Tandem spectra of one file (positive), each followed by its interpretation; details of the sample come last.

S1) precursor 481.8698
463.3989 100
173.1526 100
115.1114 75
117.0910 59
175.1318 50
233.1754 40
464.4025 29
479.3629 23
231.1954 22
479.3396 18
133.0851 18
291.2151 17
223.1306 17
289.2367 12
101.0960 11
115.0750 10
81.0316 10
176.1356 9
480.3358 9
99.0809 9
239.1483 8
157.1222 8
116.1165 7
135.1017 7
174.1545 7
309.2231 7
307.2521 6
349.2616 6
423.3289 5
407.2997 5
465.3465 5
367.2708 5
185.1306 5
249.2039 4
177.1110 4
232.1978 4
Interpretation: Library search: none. Formula: undetermined. By mass alone: 135.1017 C6H15O3+, 99.0809 C6H11O+. It comes off at 8.2 min.

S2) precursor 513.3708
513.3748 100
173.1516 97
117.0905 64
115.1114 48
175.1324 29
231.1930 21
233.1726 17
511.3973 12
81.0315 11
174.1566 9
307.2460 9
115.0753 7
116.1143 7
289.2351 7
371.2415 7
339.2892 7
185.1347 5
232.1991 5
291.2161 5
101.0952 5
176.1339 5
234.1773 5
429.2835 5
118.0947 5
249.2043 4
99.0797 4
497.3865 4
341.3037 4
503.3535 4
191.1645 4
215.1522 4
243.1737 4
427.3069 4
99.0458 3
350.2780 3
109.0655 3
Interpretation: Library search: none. Ranked ion formulas (unconfirmed): C28H53N2O4S+, score 0.22. It comes off at 8.5 min.

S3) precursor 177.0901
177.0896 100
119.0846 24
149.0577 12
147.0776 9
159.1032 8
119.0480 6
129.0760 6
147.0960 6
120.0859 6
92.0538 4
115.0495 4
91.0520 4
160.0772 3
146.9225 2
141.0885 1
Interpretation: Ion formula C11H13O2+; adduct and structure open. This scan alone may not settle the call. It comes off at 6.6 min.

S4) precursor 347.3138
151.0961 100 C6H15O4+
133.0847 38
347.3147 37 precursor
89.0585 29
85.1016 9 C6H13+
107.0710 9 C4H11O3+
152.1014 6
286.2768 4
345.1894 3
327.2862 3
Interpretation: [M+H]+ of C20H42O4; a weak lead is 2-[2-(2-tetradecoxyethoxy)ethoxy]ethanol, CCCCCCCCCCCCCCOCCOCCOCCO or something close to it. Likely class: Organooxygen compounds. Confidence 0.62. It comes off at 7.6 min.
Chance of each structure for C20H42O4 [M+H]+: 2-[2-(2-tetradecoxyethoxy)ethoxy]ethanol, CCCCCCCCCCCCCCOCCOCCOCCO (62%); something else (38%)

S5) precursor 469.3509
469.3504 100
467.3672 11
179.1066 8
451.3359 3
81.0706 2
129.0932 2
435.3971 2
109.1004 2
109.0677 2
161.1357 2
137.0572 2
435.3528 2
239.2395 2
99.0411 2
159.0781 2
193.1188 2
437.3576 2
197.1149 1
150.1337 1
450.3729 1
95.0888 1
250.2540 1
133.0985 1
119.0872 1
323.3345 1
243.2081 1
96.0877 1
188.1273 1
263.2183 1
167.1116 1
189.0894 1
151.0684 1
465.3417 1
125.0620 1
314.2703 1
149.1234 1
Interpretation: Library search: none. Formula: undetermined. By mass alone: 109.1004 C8H13+, 81.0706 C6H9+. It comes off at 8.5 min.

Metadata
Species named by the depositors: Homo sapiens
Instrument: maXis
Preparation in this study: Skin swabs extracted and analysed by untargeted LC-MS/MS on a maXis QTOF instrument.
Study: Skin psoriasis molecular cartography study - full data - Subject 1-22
